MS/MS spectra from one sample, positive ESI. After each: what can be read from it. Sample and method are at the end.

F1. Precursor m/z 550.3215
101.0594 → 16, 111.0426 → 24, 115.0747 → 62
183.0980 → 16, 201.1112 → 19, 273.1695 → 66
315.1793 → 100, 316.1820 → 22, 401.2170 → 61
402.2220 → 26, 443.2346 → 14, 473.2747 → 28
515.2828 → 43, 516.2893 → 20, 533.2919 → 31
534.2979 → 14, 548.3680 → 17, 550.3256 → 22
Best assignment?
Ion C26H48NO11+, likely [M+NH4]+ of C26H44O11; structure open. (p = 0.76). RT = 5.3 min.
Peak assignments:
101.0594: C5H9O2+
111.0426: C6H7O2+
115.0747: C6H11O2+
201.1112: C10H17O4+
273.1695: C14H25O5+
315.1793: C16H27O6+
401.2170: C20H33O8+
473.2747: C24H41O9+
515.2828: C26H43O10+
533.2919: C26H45O11+
550.3256: C26H48NO11+ precursor
Structure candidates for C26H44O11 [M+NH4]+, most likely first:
CC(=O)OCCCCOC(=O)CCCCC(=O)OCCCCOC(=O)CCCCC(=O)OCCCCO (in silico): 0.10
none of these: 0.90

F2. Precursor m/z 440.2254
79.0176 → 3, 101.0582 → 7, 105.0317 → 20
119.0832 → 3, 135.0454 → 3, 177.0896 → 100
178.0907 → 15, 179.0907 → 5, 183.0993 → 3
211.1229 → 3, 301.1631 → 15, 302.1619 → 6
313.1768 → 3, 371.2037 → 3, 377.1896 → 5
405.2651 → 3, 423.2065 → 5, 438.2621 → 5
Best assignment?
Ion C22H34NO8+, likely [M+NH4]+ of C22H30O8; structure open. (p = 0.71). RT = 5.9 min.
Peak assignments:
101.0582: C5H9O2+
105.0317: C7H5O+
177.0896: C11H13O2+
179.0907: C7H15O5+
301.1631: C15H25O6+
377.1896: C21H29O6+

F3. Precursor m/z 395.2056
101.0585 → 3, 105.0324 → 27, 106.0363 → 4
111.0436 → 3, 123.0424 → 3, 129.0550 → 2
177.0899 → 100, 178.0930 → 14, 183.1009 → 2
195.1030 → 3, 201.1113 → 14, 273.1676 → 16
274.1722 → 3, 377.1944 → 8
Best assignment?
Ion formula probably C21H31O7+. (p = 0.69). RT = 5.2 min.
Peak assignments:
105.0324: C7H5O+
177.0899: C11H13O2+
201.1113: C10H17O4+
273.1676: C14H25O5+
377.1944: C21H29O6+

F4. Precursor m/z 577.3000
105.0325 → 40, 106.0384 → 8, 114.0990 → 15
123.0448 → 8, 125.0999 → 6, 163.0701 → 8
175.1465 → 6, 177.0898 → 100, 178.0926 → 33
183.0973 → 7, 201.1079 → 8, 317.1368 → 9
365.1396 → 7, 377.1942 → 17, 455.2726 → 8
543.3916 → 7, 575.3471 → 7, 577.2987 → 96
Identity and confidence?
Ion formula probably C31H45O10+. Another ion of the same compound would help confirm this. (p = 0.69). RT = 6.1 min.
Peak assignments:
105.0325: C7H5O+
123.0448: C7H7O2+
175.1465: C13H19+
177.0898: C11H13O2+
317.1368: C18H21O5+
365.1396: C15H25O10+
377.1942: C21H29O6+
455.2726: C28H39O5+
577.2987: C31H45O10+ precursor

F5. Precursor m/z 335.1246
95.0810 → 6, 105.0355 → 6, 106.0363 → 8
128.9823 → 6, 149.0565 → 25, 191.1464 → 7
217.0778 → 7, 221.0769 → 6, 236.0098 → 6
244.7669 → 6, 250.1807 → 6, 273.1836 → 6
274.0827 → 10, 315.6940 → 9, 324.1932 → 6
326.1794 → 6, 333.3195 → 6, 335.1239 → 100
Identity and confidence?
Ion formula C19H20NaO4+; adduct and structure open. Another ion of the same compound would help confirm this. RT = 6.2 min

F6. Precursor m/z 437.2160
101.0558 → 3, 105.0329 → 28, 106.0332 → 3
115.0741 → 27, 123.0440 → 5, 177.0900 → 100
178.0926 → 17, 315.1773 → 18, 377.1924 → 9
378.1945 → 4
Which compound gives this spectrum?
Ion formula probably C23H33O8+. Another ion of the same compound would help confirm this. (p = 0.83). RT = 6.0 min.
Peak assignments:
105.0329: C7H5O+
115.0741: C6H11O2+
123.0440: C7H7O2+
177.0900: C11H13O2+
315.1773: C16H27O6+
377.1924: C21H29O6+

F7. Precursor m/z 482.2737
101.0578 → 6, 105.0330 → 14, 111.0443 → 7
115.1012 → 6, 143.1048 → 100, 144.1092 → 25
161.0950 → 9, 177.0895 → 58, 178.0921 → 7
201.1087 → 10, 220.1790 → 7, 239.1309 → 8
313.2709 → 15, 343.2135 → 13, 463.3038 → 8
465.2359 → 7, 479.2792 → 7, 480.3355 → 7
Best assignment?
Ion formula probably C25H40NO8+. This scan alone may not settle the call. (p = 0.73). RT = 6.3 min.
Peak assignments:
101.0578: C5H9O2+
105.0330: C7H5O+
111.0443: C6H7O2+
143.1048: C8H15O2+
161.0950: C11H13O+
177.0895: C11H13O2+
201.1087: C10H17O4+
313.2709: C19H37O3+

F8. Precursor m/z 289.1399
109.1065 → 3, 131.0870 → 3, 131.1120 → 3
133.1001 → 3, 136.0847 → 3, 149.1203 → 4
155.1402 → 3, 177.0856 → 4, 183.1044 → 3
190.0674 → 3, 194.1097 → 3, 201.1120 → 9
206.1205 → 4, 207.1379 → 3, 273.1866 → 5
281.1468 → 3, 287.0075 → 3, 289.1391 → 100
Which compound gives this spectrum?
Ion formula C15H22NaO4+; adduct and structure open. Another ion of the same compound would help confirm this. RT = 5.5 min

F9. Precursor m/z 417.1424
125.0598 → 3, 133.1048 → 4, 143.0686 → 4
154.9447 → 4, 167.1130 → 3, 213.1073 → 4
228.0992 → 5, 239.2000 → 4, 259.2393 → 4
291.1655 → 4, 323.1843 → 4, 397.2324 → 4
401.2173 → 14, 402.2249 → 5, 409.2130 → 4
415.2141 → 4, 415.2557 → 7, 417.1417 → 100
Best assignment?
Ion formula probably C20H27NaO6P+. Another ion of the same compound would help confirm this. RT = 5.9 min

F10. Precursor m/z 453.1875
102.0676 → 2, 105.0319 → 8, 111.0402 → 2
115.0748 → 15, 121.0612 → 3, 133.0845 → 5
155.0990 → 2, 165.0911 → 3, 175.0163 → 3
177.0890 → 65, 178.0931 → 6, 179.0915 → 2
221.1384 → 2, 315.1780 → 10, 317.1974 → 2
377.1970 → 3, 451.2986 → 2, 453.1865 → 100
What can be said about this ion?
Ion formula probably C24H30NaO7+. Another ion of the same compound would help confirm this. (p = 0.62). RT = 6.0 min.
Peak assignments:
115.0748: C6H11O2+
121.0612: C6H10NaO+
165.0911: C10H13O2+
377.1970: C21H29O6+
453.1865: C24H30NaO7+ precursor

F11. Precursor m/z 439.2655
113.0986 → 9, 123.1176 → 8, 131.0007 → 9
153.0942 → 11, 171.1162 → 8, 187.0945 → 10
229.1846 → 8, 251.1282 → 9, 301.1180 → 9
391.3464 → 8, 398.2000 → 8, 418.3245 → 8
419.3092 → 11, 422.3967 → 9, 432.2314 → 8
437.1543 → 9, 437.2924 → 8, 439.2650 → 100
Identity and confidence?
Ion formula probably C22H40NaO7+. Another ion of the same compound would help confirm this. RT = 6.2 min

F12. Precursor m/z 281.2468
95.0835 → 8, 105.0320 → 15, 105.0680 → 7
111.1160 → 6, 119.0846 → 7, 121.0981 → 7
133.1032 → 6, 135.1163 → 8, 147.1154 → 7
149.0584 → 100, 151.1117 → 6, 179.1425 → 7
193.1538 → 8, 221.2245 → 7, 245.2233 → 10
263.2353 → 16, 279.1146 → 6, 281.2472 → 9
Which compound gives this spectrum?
Ion formula probably C18H33O2+. RT = 5.4 min

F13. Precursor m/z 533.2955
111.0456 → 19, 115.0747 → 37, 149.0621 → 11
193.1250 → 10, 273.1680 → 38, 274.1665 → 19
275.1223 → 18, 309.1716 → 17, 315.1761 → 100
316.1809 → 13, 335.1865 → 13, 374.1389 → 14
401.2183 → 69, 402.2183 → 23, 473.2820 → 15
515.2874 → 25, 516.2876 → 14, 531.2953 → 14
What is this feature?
Ion formula probably C26H45O11+. Another ion of the same compound would help confirm this. (p = 0.77). RT = 5.3 min.
Peak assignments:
115.0747: C6H11O2+
273.1680: C14H25O5+
309.1716: C17H25O5+
315.1761: C16H27O6+
401.2183: C20H33O8+
515.2874: C26H43O10+

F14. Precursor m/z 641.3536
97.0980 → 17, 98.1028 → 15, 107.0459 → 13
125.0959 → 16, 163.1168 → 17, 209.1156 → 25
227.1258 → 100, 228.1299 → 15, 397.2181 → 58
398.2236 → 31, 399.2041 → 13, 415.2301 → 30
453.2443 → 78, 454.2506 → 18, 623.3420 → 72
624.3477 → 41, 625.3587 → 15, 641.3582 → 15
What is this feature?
Ion formula probably C33H53O12+. Another ion of the same compound would help confirm this. (p = 0.67). RT = 5.5 min.
Peak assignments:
125.0959: C8H13O+
209.1156: C12H17O3+
227.1258: C12H19O4+
397.2181: C21H33O7+
415.2301: C21H35O8+
453.2443: C24H37O8+
623.3420: C33H51O11+

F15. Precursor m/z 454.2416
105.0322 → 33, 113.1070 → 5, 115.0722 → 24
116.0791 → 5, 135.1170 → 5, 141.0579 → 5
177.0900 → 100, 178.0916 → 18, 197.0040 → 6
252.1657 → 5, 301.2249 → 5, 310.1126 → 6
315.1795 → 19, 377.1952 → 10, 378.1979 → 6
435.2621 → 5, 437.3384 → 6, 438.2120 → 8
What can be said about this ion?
Ion C23H36NO8+, likely [M+NH4]+ of C23H32O8; structure open. (p = 0.77). RT = 6.0 min.
Peak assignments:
105.0322: C7H5O+
135.1170: C10H15+
177.0900: C11H13O2+
315.1795: C16H27O6+
377.1952: C21H29O6+
438.2120: C22H32NO8+

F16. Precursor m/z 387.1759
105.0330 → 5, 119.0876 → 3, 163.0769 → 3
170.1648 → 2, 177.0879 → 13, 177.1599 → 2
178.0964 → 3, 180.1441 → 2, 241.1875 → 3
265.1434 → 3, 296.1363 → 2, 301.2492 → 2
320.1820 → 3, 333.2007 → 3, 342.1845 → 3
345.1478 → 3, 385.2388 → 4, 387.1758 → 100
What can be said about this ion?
Ion formula C20H28NaO6+; adduct and structure open. Another ion of the same compound would help confirm this. RT = 6.2 min

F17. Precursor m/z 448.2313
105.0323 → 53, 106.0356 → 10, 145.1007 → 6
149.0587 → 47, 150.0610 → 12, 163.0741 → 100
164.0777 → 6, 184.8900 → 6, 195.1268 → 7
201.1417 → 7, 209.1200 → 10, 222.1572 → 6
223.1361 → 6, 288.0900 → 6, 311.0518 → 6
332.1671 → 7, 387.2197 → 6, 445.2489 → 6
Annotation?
Ion formula probably C24H34NO7+. This scan alone may not settle the call. (p = 0.70). RT = 6.0 min.
Peak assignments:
105.0323: C7H5O+
145.1007: C11H13+
149.0587: C9H9O2+
163.0741: C10H11O2+
332.1671: C15H26NO7+
Structure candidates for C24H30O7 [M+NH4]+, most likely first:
CC(COCCOCCOCC(C)OC(=O)c1ccccc1)OC(=O)c1ccccc1: 0.27
none of these: 0.73

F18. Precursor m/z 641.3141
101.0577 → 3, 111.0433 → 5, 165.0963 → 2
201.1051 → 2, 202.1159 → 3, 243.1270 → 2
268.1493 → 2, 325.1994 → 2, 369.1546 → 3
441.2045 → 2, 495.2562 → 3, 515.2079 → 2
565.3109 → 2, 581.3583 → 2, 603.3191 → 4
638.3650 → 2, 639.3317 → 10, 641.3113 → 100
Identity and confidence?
Ion C30H50NaO13+, likely [M+Na]+ of C30H50O13; structure open. Another ion of the same compound would help confirm this. (p = 0.72). RT = 5.1 min.
Peak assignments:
101.0577: C5H9O2+
111.0433: C6H7O2+
369.1546: C18H25O8+
641.3113: C30H50NaO13+ precursor

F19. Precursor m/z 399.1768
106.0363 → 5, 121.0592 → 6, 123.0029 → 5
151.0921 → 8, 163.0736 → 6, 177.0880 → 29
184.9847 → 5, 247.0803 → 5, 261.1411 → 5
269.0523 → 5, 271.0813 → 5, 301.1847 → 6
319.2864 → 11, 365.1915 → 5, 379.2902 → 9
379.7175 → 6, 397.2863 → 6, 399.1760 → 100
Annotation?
Ion formula C21H28NaO6+; adduct and structure open. Another ion of the same compound would help confirm this. RT = 6.3 min

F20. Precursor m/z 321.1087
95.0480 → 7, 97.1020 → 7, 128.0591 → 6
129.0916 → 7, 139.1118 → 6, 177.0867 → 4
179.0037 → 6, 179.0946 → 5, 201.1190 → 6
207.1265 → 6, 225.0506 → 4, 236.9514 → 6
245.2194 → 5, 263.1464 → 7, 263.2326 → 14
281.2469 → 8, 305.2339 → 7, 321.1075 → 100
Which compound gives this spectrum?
Ion formula C18H18NaO4+; adduct and structure open. Another ion of the same compound would help confirm this. RT = 6.0 min

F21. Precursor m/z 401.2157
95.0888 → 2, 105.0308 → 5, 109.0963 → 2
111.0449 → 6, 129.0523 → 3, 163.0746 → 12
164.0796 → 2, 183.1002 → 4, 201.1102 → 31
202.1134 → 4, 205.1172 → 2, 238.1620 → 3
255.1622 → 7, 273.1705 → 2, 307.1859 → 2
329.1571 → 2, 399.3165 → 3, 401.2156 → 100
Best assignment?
Ion formula probably C20H33O8+. (p = 0.57). RT = 6.1 min.
Peak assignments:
111.0449: C6H7O2+
129.0523: C6H9O3+
163.0746: C10H11O2+
183.1002: C10H15O3+
201.1102: C10H17O4+
273.1705: C14H25O5+
307.1859: C18H27O4+
329.1571: C16H25O7+
401.2156: C20H33O8+ precursor

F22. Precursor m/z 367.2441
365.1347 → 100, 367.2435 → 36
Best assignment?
Ion formula C19H36NaO5+; adduct and structure open. Another ion of the same compound would help confirm this. Some main peaks are unassigned, so the spectrum may be mixed. RT = 6.2 min

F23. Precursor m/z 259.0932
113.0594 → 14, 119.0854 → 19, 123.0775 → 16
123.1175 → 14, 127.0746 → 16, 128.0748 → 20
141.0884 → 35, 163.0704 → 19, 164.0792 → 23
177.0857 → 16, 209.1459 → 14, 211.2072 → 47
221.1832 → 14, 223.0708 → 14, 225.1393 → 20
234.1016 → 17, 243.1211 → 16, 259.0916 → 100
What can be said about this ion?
Ion formula C13H16NaO4+; adduct and structure open. Another ion of the same compound would help confirm this. RT = 4.9 min

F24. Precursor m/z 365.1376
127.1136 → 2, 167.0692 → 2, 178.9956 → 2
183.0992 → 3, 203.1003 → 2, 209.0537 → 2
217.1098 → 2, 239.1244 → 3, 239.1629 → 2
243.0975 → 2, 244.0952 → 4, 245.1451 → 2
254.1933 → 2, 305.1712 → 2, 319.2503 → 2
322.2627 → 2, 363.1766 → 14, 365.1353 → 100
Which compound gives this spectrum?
Ion formula probably C20H22NaO5+. Another ion of the same compound would help confirm this. RT = 4.9 min

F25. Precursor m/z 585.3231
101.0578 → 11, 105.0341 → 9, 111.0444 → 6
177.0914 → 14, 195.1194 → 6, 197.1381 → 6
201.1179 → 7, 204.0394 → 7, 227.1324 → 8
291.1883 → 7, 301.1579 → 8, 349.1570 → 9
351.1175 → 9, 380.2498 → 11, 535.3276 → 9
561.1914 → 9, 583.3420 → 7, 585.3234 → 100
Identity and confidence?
Ion formula probably C28H50NaO11+. Another ion of the same compound would help confirm this. (p = 0.73). RT = 5.7 min.
Peak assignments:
101.0578: C5H9O2+
105.0341: C7H5O+
111.0444: C6H7O2+
177.0914: C11H13O2+
195.1194: C8H19O5+
291.1883: C16H28NaO3+
349.1570: C17H26NaO6+
585.3234: C28H50NaO11+ precursor

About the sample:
Source: Homo sapiens
Acquired on: maXis
Material: skin swab
Project: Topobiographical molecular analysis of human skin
